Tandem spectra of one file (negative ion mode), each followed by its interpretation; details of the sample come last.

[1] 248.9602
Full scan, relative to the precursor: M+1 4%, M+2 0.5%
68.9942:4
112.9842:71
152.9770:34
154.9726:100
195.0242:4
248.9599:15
Likely inorganic or metal-containing ion. Retention 28.6 min. Collision energy 21.5.

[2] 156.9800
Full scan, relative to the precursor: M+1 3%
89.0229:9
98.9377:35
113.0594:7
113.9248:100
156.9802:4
Likely inorganic or metal-containing ion. Retention 28.6 min. Collision energy 21.5.

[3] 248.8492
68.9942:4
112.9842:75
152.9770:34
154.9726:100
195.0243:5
Likely inorganic or metal-containing ion. The spectrum may be mixed. Retention 28.6 min. Collision energy 21.5.

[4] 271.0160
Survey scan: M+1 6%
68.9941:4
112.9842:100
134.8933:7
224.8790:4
Likely inorganic or metal-containing ion. Retention 28.6 min. Collision energy 21.5.

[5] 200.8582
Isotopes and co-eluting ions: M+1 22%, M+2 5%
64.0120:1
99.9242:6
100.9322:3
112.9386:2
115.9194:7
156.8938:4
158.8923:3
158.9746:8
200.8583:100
Likely inorganic or metal-containing ion. Retention 28.5 min. Collision energy 21.5.

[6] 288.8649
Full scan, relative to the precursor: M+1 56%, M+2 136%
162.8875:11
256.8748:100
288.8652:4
Likely inorganic or metal-containing ion. Retention 28.6 min. Collision energy 21.5.

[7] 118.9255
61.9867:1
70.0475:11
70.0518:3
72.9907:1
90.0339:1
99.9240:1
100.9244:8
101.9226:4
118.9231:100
Likely inorganic or metal-containing ion. This scan alone may not settle the call. Retention 28.6 min. Collision energy 21.5.

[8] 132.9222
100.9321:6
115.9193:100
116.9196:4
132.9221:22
Likely inorganic or metal-containing ion. This scan alone may not settle the call. Retention 28.5 min. Collision energy 21.5.

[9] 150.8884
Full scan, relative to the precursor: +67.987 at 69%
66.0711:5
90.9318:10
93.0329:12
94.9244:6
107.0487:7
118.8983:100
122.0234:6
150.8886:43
Likely inorganic or metal-containing ion. Retention 28.6 min. Collision energy 21.5.

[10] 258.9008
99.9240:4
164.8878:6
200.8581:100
Likely inorganic or metal-containing ion. This scan alone may not settle the call. Retention 28.6 min. Collision energy 21.5.

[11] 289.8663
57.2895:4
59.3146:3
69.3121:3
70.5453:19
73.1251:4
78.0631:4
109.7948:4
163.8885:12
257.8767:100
Likely inorganic or metal-containing ion. This scan alone may not settle the call. Retention 28.5 min. Collision energy 21.5.

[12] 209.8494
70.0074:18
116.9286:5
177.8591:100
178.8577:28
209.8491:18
Likely inorganic or metal-containing ion. This scan alone may not settle the call. Retention 28.5 min. Collision energy 21.5.

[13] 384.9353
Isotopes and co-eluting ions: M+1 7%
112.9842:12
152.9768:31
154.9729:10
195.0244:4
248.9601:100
Likely inorganic or metal-containing ion. Retention 28.6 min. Collision energy 21.5.

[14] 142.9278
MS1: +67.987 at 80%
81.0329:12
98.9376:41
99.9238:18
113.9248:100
Likely inorganic or metal-containing ion. Retention 28.6 min. Collision energy 21.5.

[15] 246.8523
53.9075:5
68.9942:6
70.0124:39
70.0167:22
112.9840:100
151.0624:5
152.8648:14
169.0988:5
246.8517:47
Likely inorganic or metal-containing ion. This scan alone may not settle the call. Retention 28.6 min. Collision energy 21.5.

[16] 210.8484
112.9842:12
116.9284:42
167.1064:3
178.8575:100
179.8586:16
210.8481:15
Likely inorganic or metal-containing ion. The spectrum may be mixed. Retention 28.6 min. Collision energy 21.5.

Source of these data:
Source: Solanum lycopersicum
Mass spectrometer: Thermo Q Exactive Plus Orbitrap
Strain: Moneymaker
Material: roots
Method: C30 reversed phase, negative mode
Treatment: control (no waterlogging)
Extract: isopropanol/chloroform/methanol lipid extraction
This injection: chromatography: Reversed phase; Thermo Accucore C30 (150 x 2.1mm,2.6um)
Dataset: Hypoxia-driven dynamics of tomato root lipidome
